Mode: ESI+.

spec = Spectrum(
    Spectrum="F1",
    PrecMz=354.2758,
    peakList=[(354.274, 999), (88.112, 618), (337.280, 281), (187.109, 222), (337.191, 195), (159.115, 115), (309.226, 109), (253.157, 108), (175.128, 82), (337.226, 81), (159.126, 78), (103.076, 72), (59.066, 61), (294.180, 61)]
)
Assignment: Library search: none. Formula: undetermined. By mass alone: 88.112 C5H14N+. Retention time: 1.2 min.

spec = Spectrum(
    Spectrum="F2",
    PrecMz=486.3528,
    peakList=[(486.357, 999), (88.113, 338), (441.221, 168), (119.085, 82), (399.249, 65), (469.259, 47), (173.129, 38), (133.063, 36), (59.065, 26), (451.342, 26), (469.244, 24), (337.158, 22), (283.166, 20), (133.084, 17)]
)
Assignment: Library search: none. Formula: undetermined. By mass alone: 119.085 C9H11+, 88.113 C5H14N+. Retention time: 1.2 min.

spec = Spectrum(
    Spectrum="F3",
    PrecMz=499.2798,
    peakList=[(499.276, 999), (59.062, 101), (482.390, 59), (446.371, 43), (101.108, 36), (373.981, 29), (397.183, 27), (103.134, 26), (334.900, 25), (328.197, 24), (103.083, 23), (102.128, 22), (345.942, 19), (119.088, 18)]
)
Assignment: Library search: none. Formula: undetermined. By mass alone: 102.128 C6H16N+, 101.108 C5H13N2+. Retention time: 1.2 min.

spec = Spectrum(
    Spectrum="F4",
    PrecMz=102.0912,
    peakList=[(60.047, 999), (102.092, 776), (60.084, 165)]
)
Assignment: Best ion formula, uncertain: C5H12NO+. Retention time: 1.2 min.

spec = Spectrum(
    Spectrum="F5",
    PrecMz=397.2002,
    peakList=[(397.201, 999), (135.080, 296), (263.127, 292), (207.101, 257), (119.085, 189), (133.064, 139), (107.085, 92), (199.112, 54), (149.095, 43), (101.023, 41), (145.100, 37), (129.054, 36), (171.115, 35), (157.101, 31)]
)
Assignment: Best ion formula, uncertain: C24H29O5+. Confidence 0.58. Retention time: 1.2 min.
Peaks: 101.023 = C4H5O3+; 107.085 = C8H11+; 119.085 = C9H11+; 129.054 = C6H9O3+; 133.064 = C9H9O+; 135.080 = C9H11O+; 145.100 = C11H13+; 149.095 = C10H13O+; 157.101 = C12H13+; 199.112 = C14H15O+; 207.101 = C12H15O3+; 263.127 = C15H19O4+; 397.201 = C24H29O5+ (precursor)
Structure candidates for C24H30O6 [M+H-H2O]+, most likely first: Dimethyldibenzylidene sorbitol, Cc1ccc(C2OC3COC(c4ccc(C)c(C)c4)OC3C(C(O)CO)O2)cc1C (0.10); Cc1cc(C)cc(C2OC3COC(c4cc(C)cc(C)c4)OC3C(C(O)CO)O2)c1 (0.03); other (0.87)

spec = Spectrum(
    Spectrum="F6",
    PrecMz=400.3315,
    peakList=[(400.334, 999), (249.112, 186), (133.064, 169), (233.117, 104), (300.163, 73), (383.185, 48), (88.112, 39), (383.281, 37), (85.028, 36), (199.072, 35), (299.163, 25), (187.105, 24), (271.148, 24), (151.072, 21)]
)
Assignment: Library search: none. Formula: undetermined. By mass alone: 88.112 C5H14N+, 85.028 C4H5O2+. Retention time: 1.2 min.

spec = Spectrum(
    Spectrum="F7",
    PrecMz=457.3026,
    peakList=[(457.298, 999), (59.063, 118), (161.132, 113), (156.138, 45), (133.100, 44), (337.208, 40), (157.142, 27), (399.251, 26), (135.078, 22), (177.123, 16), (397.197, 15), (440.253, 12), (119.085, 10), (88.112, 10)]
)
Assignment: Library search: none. Formula: undetermined. By mass alone: 161.132 C12H17+, 156.138 C9H18NO+, 119.085 C9H11+, 88.112 C5H14N+. Retention time: 1.2 min.

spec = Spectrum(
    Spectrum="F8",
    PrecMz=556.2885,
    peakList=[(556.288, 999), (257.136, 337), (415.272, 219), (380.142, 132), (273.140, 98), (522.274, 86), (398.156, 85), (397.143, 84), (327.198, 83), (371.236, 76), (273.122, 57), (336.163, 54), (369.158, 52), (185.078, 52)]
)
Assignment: Best ion formula, uncertain: C29H43NNaO8+. Another ion of the same compound would help confirm this. Confidence 0.72. Retention time: 1.3 min.
Peaks: 185.078 = C7H14NaO4+; 257.136 = C11H22NaO5+; 380.142 = C17H25NaO8+•; 398.156 = C20H25NNaO6+; 415.272 = C25H37NO4+•; 556.288 = C29H43NNaO8+ (precursor)

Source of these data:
Organism or sample type: Mus musculus
Time: 24 weeks of age
Strain: C57BL/6
Material: sciatic nerve
Treatment: high-fat diet plus streptozotocin
Study: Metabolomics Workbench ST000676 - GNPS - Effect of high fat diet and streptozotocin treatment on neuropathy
